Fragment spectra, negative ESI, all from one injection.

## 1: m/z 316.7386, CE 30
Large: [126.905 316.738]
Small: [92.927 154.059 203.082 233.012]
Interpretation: Reads as inorganic or metal-containing ion. The spectrum may be mixed. tR 0.6 min.

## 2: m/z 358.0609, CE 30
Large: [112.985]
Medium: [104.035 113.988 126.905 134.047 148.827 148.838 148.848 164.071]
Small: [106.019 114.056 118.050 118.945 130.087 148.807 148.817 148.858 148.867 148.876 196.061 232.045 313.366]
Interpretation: Not annotated. tR 0.7 min.

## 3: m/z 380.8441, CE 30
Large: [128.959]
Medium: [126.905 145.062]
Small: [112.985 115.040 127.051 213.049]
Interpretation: Unknown. tR 0.7 min.

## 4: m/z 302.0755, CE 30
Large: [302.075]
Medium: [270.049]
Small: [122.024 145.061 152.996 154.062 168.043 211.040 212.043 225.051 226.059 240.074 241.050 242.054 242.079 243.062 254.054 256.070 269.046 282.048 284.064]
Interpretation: The ion is C16H13O6-. What was isolated is the M+1 isotope of that ion. tR 0.7 min.

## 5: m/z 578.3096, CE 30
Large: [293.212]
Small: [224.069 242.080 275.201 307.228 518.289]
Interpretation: Tentatively the lipid LPC 18:3;O (C26H48NO8P, [M+HCOO]-). tR 1.0 min.
Assigned peaks: 293.212 = C18H29O3- | 307.228 = C19H31O3- | 518.289 = C25H45NO8P- (loss of C2H4O2)

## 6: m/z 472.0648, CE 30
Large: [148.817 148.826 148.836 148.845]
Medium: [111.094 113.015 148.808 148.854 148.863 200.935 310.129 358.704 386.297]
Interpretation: Reads as inorganic or metal-containing ion. tR 1.1 min.

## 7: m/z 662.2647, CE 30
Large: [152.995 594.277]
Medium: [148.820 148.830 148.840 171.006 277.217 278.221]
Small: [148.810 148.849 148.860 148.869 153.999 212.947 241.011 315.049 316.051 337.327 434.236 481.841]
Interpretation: Unknown. tR 1.3 min.

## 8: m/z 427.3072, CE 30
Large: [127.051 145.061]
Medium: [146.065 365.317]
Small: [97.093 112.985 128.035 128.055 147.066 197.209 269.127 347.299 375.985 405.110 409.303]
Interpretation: No confident match or formula. tR 1.7 min.

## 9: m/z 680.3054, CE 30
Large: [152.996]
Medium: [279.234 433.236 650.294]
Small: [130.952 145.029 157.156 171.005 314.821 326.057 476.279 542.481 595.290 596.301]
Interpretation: Mass differences fit CH2O to 650.294. Ranked ion formulas (unconfirmed): C30H51NO14P- (score 0.82, explains 81%). Top candidate: [M-H]- of C30H52NO14P. If C30H51NO14P-: peaks explained: 650.294 C29H49NO13P-, 595.290 C27H48O12P-, 476.279 C23H43NO7P-, 279.234 C18H31O2-, 171.005 C3H8O6P-, 152.996 C3H6O5P-, 145.029 C9H5O2-. tR 1.7 min.

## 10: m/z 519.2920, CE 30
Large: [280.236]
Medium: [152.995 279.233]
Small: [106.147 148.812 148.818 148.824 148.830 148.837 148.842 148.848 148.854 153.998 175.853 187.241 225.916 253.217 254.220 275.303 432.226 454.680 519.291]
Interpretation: The ion is C25H45NO8P-. What was isolated is the M+1 isotope of that ion. tR 2.0 min.

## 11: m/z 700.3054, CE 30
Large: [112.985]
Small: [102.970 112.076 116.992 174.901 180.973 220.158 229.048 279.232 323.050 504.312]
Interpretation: No annotation. tR 2.2 min.

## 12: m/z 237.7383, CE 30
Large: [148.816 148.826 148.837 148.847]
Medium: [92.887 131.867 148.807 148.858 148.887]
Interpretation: Reads as inorganic or metal-containing ion. tR 2.3 min.

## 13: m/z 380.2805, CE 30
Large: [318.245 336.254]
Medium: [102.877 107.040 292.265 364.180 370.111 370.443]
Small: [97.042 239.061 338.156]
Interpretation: The ion is C22H38NO4-. A better scan would help confirm this. tR 3.3 min.
Assigned peaks: 292.265 = C19H34NO- (loss of C3H4O3) | 318.245 = C20H32NO2- (loss of C2H6O2) | 336.254 = C20H34NO3- (loss of C2H4O)

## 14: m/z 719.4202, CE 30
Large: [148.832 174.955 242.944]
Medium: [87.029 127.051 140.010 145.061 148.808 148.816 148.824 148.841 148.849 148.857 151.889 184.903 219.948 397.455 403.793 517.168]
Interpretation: No confident match or formula. tR 4.9 min.

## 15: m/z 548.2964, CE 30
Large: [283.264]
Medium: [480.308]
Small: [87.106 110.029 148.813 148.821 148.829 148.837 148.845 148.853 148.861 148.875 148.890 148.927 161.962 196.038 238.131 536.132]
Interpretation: Ranked ion formulas (unconfirmed): C26H47NO9P- (score 0.14, explains 38%); C28H42N3O8- (score 0.10, explains 38%). tR 5.3 min.

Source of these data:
Organism or sample type: Helicoverpa armigera
MS platform: Thermo Fusion Tribrid Orbitrap
Time: early response (0.5-6 h)
Treatment: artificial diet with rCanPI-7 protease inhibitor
Medium: artificial diet
Material: whole larvae
Method: negative mode
Sample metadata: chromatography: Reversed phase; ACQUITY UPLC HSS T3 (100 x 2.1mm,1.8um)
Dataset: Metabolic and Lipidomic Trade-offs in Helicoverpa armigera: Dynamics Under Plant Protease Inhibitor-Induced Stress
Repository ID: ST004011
